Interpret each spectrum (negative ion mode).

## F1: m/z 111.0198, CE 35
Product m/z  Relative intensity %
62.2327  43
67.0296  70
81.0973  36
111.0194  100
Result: Tentative composition C4H3N2O2-. This scan alone may not settle the call. The spectrum may be mixed. RT 194 s.

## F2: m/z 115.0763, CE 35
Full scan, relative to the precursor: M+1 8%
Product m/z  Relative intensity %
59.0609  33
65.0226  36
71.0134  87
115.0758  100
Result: C6H11O2-; most likely C6H12O2 as [M-H]-. No structure assigned. RT 198 s.
Fragment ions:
  m/z 71.0134 C3H3O2- (loss of C3H8)
  m/z 115.0758 precursor

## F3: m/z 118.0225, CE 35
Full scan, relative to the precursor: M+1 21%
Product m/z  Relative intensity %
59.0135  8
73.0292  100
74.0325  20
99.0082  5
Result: Composition C4H5O4-; not identified further. The selected precursor is its M+1 isotope peak. RT 198 s.

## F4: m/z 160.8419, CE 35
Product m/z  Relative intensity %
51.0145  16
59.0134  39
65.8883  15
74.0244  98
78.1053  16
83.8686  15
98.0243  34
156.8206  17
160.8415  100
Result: Not annotated. RT 199 s.

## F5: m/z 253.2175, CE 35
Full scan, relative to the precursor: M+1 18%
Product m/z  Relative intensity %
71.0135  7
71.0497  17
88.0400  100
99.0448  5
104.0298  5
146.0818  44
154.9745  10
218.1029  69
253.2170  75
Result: Composition C16H29O2-; not identified further. Much of the strong signal is not assigned to this ion. RT 199 s.

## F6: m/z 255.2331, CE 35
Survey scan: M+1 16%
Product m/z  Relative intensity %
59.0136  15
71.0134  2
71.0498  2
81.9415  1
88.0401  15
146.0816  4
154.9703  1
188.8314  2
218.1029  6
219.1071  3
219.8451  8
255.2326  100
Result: C16H31O2-; most likely C16H32O2 as [M-H]-. No structure assigned. RT 200 s.

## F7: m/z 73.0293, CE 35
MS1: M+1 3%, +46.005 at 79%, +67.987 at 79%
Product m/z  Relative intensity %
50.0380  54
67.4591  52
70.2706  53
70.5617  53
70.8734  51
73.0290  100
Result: Composition C3H5O2-; not identified further. Possibly formed in the source. Much of the strong signal is not assigned to this ion. RT 200 s.

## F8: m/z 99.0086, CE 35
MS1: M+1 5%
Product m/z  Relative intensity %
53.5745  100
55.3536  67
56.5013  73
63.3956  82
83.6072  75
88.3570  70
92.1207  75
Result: Composition C4H3O3-; not identified further. Another ion of the same compound would help confirm this. Much of the strong signal is not assigned to this ion. RT 201 s.

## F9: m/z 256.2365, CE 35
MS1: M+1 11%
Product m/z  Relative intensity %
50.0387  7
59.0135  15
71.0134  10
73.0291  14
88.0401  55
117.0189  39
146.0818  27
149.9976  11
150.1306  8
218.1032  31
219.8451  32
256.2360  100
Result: Composition C16H31O2-; not identified further. The selected precursor is its M+1 isotope peak. RT 202 s.

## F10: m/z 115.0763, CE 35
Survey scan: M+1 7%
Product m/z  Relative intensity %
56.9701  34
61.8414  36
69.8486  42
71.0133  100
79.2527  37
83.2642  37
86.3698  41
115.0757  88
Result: Composition C6H11O2-; not identified further. This scan alone may not settle the call. Much of the strong signal is not assigned to this ion. RT 203 s.

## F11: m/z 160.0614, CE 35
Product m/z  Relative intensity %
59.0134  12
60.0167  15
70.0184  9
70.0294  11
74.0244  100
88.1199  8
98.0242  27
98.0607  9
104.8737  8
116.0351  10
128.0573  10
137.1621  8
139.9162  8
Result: Likely N-acetyl-threonine, CC(=O)NC(C(=O)O)C(C)O (C6H11NO4, [M-H]-). Likely class: Carboxylic acids and derivatives. RT 203 s.
Chance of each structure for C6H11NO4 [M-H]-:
  N-acetyl-threonine, CC(=O)NC(C(=O)O)C(C)O, p=72%
  other, p=28%
Fragment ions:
  m/z 59.0134 C2H3O2- acetate or sugar cross-ring ion
  m/z 70.0294 C3H4NO- (loss of C3H6O3)
  m/z 74.0244 C2H4NO2- glycinate
  m/z 98.0242 C4H4NO2- (loss of C2H6O2)
  m/z 98.0607 C5H8NO- (loss of CH2O3)
  m/z 116.0351 C4H6NO3- (loss of C2H4O)

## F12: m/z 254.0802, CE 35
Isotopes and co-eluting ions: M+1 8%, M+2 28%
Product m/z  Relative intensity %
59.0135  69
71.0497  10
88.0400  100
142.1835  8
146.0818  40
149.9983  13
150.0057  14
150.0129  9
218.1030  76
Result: [M+Cl]- of C9H17NO5; best candidate, uncertain: pantothenic acid, CC(C)(CO)C(O)C(=O)NCCC(=O)O. RT 203 s.
Chance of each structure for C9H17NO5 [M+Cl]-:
  pantothenic acid, CC(C)(CO)C(O)C(=O)NCCC(=O)O, p=59%
  CC(=O)OCC(C)(C)C(O)C(=O)NCO (in silico), p=3%
  other, p=38%
Fragment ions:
  m/z 59.0135 C2H3O2-
  m/z 71.0497 C4H7O-
  m/z 88.0400 C3H6NO2-
  m/z 146.0818 C6H12NO3-
  m/z 218.1030 C9H16NO5- (loss of HCl)

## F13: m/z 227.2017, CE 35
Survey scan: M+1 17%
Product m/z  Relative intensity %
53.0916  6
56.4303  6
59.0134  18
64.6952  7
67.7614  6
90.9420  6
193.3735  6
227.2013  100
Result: Composition C14H27O2-; not identified further. This scan alone may not settle the call. RT 204 s.

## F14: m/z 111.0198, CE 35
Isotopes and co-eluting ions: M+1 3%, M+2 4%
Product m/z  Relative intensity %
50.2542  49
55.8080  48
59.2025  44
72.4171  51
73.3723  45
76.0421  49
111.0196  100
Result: Tentative composition C4H3N2O2-. This scan alone may not settle the call. Much of the strong signal is not assigned to this ion. RT 205 s.

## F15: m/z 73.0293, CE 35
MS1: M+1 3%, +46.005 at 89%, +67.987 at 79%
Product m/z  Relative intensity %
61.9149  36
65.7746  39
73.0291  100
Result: Tentative composition C3H5O2-. Possibly formed in the source. RT 205 s.

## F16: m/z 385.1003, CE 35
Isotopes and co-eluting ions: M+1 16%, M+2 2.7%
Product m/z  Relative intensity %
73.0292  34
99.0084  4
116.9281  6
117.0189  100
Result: Tentative composition C14H17N4O9-. Another ion of the same compound would help confirm this. RT 206 s.
Fragment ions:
  m/z 73.0292 C3H5O2-
  m/z 99.0084 C4H3O3-
  m/z 117.0189 C4H5O4-

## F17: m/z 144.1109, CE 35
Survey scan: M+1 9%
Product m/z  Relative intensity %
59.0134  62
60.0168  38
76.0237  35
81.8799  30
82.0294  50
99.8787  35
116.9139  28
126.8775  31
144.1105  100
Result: Composition C8H15O2-; not identified further. The selected precursor is its M+1 isotope peak. RT 206 s.

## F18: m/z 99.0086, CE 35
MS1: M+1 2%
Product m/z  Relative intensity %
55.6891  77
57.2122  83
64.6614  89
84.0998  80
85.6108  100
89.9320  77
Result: Composition C4H3O3-; not identified further. Another ion of the same compound would help confirm this. Much of the strong signal is not assigned to this ion. RT 206 s.

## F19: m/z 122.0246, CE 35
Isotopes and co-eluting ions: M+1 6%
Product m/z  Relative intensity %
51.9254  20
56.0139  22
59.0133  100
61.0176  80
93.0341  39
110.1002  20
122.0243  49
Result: Tentative composition C6H4NO2-. This scan alone may not settle the call. RT 208 s.

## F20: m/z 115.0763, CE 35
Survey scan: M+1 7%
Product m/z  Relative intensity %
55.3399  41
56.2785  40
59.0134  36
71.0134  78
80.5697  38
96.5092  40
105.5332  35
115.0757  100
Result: C6H11O2-; most likely C6H12O2 as [M-H]-. No structure assigned. RT 208 s.

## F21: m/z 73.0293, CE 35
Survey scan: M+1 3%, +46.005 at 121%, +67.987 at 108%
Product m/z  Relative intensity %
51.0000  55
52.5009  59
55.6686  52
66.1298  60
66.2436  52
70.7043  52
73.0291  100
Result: Composition C3H5O2-; not identified further. Possibly formed in the source. Much of the strong signal is not assigned to this ion. RT 209 s.

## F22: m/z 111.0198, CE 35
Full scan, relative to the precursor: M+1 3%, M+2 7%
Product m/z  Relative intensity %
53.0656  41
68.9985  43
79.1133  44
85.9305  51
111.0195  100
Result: Tentative composition C4H3N2O2-. Possibly formed in the source. RT 210 s.

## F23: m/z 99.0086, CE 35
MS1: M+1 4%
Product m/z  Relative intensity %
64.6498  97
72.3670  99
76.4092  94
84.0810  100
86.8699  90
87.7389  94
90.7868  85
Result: Composition C4H3O3-; not identified further. Another ion of the same compound would help confirm this. Much of the strong signal is not assigned to this ion. RT 212 s.

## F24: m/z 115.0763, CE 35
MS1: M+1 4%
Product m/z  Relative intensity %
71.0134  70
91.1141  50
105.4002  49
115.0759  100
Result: Tentative composition C6H11O2-. This scan alone may not settle the call. RT 214 s.

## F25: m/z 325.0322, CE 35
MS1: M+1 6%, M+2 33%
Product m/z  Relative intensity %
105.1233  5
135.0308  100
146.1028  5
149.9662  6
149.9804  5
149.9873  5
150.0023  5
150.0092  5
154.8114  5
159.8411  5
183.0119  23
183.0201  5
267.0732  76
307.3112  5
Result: C10H11ClN4NaO5-; most likely C10H13ClN4O5 as [M+Na-2H]-. No structure assigned. Another ion of the same compound would help confirm this. RT 214 s.
Fragment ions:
  m/z 135.0308 C5H3N4O-
  m/z 149.9804 C4HNNaO4-
  m/z 150.0092 C6H6ClNNa-
  m/z 267.0732 C10H11N4O5- (loss of ClNa)

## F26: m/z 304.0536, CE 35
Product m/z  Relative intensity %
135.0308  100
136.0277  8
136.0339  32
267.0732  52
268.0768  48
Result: C10H12ClN4O5-; most likely C10H13ClN4O5 as [M-H]-. No structure assigned. The selected precursor is its M+1 isotope peak. RT 215 s.

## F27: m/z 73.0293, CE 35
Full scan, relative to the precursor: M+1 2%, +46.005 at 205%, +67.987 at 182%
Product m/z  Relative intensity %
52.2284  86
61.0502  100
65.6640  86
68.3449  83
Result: Composition C3H5O2-; not identified further. Possibly formed in the source. Much of the strong signal is not assigned to this ion. RT 215 s.

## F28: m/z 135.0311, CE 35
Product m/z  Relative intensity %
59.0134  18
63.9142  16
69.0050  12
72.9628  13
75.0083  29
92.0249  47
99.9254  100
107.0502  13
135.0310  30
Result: Tentative composition C5H3N4O-. This scan alone may not settle the call. The spectrum may be mixed. RT 215 s.

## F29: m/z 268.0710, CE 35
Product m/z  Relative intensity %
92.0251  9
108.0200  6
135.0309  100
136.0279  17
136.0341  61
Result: No confident match or formula. The spectrum may be mixed. RT 216 s.

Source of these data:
Sample origin: Vibrio cholerae
Instrument: Thermo Fusion Orbitrap
Method: hilic neg
Material: bacterial cells
Strain: N16961 background
Run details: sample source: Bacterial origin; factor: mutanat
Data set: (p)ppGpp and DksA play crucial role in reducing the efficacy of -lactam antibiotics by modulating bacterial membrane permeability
